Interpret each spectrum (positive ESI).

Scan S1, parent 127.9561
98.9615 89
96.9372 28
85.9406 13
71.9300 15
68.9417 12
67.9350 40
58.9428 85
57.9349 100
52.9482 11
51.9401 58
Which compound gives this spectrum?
Likely inorganic or metal-containing ion. (p = 0.80).

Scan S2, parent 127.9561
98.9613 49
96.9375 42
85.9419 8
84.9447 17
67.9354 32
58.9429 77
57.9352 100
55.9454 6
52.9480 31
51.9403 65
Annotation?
Likely inorganic or metal-containing ion. (p = 0.80).

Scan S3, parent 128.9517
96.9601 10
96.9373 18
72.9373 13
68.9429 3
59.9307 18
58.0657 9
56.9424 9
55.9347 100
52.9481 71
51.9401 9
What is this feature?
Likely inorganic or metal-containing ion. (p = 0.80).

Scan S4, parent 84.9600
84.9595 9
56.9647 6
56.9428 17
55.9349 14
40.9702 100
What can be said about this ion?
Likely inorganic or metal-containing ion. (p = 0.80).

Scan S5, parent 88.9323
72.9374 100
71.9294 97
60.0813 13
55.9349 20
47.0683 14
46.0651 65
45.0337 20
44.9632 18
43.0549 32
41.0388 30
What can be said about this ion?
Reads as iron adduct ion (FeHO2+). (p = 0.97).

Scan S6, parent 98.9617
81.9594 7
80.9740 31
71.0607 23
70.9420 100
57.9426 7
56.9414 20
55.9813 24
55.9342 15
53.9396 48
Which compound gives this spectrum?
Likely inorganic or metal-containing ion. (p = 0.80).

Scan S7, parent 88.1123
88.1117 12 C5H14N+ precursor
60.0809 7 C3H10N+
59.9302 2
58.0658 2
55.9573 4
55.9343 4
46.0656 100 C2H8N+
44.0500 16 C2H6N+
43.0547 54 C3H7+
41.0392 33 C3H5+
What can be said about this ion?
Ion C5H14N+, likely [M+H]+ of C5H13N; structure open. Class: Organonitrogen compounds. (p = 0.89).
Chance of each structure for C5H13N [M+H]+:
- N-ethylpropan-1-amine, CCCNCC, p=0.16
- N,N-dimethylpropan-1-amine, CCCN(C)C, p=0.08
- N-ethylpropan-2-amine, CCNC(C)C, p=0.04
- methanidyl-methyl-propan-2-ylazanium, [CH2-][NH+](C)C(C)C, p=0.03
- none of these, p=0.69

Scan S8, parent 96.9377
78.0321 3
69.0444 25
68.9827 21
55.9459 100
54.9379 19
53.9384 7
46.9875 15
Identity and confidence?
Likely inorganic or metal-containing ion. (p = 0.80).

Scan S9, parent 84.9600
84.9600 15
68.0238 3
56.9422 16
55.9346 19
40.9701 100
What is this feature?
Likely inorganic or metal-containing ion. (p = 0.80).

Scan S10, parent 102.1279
102.1278 38 C6H16N+ precursor
74.0965 40 C4H12N+
72.9371 4
72.0807 18 C4H10N+
58.0651 100 C3H8N+
57.9353 4
57.0707 9 C4H9+
46.0655 49 C2H8N+
44.0493 5 C2H6N+
41.0392 11 C3H5+
Annotation?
[M+H]+ of C6H15N, probably Triethylamine, CCN(CC)CC. Class: Organonitrogen compounds. (p = 0.80).
Chance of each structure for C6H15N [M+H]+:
- Triethylamine, CCN(CC)CC, p=0.80
- none of these, p=0.20

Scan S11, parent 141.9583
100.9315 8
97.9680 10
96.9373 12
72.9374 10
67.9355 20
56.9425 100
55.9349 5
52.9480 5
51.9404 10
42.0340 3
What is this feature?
Likely inorganic or metal-containing ion. (p = 0.80).

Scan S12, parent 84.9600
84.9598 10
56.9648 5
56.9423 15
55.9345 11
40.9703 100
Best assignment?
Likely inorganic or metal-containing ion. (p = 0.80).

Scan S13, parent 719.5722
719.5728 100 C49H76NaO2+ precursor
637.7947 1
476.3704 1
369.3514 1 C27H45+
352.2274 2
351.2282 16 C22H32NaO2+
287.9220 1
98.9844 1
95.0852 1 C7H11+
81.0691 1 C6H9+
Which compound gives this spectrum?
Probably CE 22:6, C49H76O2, as [M+Na]+. (p = 0.76).

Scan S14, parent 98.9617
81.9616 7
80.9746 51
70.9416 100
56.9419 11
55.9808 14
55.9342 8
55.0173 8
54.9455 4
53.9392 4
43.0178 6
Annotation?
Likely inorganic or metal-containing ion. (p = 0.80).

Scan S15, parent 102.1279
102.1276 33 C6H16N+ precursor
74.0967 47 C4H12N+
72.0808 8 C4H10N+
58.0655 100 C3H8N+
57.9347 4
57.0698 5 C4H9+
46.0655 54 C2H8N+
46.0288 5
44.0501 10 C2H6N+
41.0385 3
Best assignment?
[M+H]+ of C6H15N, probably Triethylamine, CCN(CC)CC. Class: Organonitrogen compounds. (p = 0.80).
Chance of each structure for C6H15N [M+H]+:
- Triethylamine, CCN(CC)CC, p=0.80
- none of these, p=0.20

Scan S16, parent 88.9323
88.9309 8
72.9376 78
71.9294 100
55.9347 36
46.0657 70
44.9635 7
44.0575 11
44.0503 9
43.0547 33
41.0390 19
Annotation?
Reads as iron adduct ion (FeHO2+). (p = 0.97).

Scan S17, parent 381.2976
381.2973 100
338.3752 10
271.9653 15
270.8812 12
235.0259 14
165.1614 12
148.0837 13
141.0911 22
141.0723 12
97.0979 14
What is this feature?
Ion formula probably C21H42NaO4+.

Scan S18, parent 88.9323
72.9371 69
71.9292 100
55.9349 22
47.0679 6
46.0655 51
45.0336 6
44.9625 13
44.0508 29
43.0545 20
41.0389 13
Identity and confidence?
Reads as iron adduct ion (FeHO2+). (p = 0.97).

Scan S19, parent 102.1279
102.1278 40 C6H16N+ precursor
74.0965 40 C4H12N+
73.9372 9
72.0811 16 C4H10N+
58.0654 100 C3H8N+
57.0695 10 C4H9+
52.9405 4
46.0656 36 C2H8N+
44.0500 15 C2H6N+
41.0391 9 C3H5+
Annotation?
[M+H]+ of C6H15N, probably Triethylamine, CCN(CC)CC. Class: Organonitrogen compounds. (p = 0.80).
Chance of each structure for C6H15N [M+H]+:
- Triethylamine, CCN(CC)CC, p=0.80
- none of these, p=0.20

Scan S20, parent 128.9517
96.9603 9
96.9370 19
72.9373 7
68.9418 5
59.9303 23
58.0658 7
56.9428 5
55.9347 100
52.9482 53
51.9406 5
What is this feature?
Likely inorganic or metal-containing ion. (p = 0.80).

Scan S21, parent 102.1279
102.1272 28 C6H16N+ precursor
74.0966 41 C4H12N+
73.9375 7
72.9374 5
72.0811 13 C4H10N+
58.0652 100 C3H8N+
57.0699 10 C4H9+
46.0656 33 C2H8N+
44.0501 8 C2H6N+
41.0389 9 C3H5+
Best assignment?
[M+H]+ of C6H15N, probably Triethylamine, CCN(CC)CC. Class: Organonitrogen compounds. (p = 0.80).
Chance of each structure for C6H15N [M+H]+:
- Triethylamine, CCN(CC)CC, p=0.80
- none of these, p=0.20

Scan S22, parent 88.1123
88.1122 12 C5H14N+ precursor
71.9294 3
60.0812 8 C3H10N+
59.9307 4
58.0645 4
55.9345 3
46.0655 100 C2H8N+
44.0498 20 C2H6N+
43.0548 55 C3H7+
41.0390 43 C3H5+
Identity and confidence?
Ion C5H14N+, likely [M+H]+ of C5H13N; structure open. Class: Organonitrogen compounds. (p = 0.89).
Chance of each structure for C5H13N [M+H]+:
- N-ethylpropan-1-amine, CCCNCC, p=0.16
- N,N-dimethylpropan-1-amine, CCCN(C)C, p=0.08
- N-ethylpropan-2-amine, CCNC(C)C, p=0.04
- methanidyl-methyl-propan-2-ylazanium, [CH2-][NH+](C)C(C)C, p=0.03
- none of these, p=0.69

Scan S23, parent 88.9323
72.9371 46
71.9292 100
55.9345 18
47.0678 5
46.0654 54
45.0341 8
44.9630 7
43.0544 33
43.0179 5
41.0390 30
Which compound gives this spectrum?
Reads as iron adduct ion (FeHO2+). (p = 0.97).

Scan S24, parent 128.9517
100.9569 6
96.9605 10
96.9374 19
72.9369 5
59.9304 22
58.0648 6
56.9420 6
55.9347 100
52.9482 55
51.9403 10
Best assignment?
Likely inorganic or metal-containing ion. (p = 0.80).

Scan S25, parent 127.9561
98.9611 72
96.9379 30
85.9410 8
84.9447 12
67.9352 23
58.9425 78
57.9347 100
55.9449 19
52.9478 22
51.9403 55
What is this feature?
Likely inorganic or metal-containing ion. (p = 0.80).

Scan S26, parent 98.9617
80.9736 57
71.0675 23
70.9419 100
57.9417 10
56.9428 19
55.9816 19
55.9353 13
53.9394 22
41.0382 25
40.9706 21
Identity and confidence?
Likely inorganic or metal-containing ion. (p = 0.80).

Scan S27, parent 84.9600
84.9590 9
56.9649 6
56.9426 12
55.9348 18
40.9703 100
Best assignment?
Likely inorganic or metal-containing ion. (p = 0.80).

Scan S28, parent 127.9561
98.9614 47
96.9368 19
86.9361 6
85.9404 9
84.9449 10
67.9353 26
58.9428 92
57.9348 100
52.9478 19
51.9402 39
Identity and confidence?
Likely inorganic or metal-containing ion. (p = 0.80).

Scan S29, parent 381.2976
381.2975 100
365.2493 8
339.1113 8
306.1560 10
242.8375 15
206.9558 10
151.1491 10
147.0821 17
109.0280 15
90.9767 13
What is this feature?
Fragments with one fitting formula: 109.0280 C6H5O2+.

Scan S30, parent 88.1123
88.1121 12 C5H14N+ precursor
71.9302 3
60.0808 7 C3H10N+
58.0644 3
55.9573 4
55.9349 6
46.0655 100 C2H8N+
44.0500 14 C2H6N+
43.0549 54 C3H7+
41.0391 46 C3H5+
Best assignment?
Ion C5H14N+, likely [M+H]+ of C5H13N; structure open. Class: Organonitrogen compounds. (p = 0.89).
Chance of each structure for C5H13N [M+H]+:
- N-ethylpropan-1-amine, CCCNCC, p=0.16
- N,N-dimethylpropan-1-amine, CCCN(C)C, p=0.08
- N-ethylpropan-2-amine, CCNC(C)C, p=0.04
- methanidyl-methyl-propan-2-ylazanium, [CH2-][NH+](C)C(C)C, p=0.03
- none of these, p=0.69

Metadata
Organism or sample type: Homo sapiens
Mass spectrometer: 6545 Q-TOF LC/MS
Study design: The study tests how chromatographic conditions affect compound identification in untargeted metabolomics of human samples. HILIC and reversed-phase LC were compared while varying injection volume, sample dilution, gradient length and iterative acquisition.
Dose: 15 uL injection
Data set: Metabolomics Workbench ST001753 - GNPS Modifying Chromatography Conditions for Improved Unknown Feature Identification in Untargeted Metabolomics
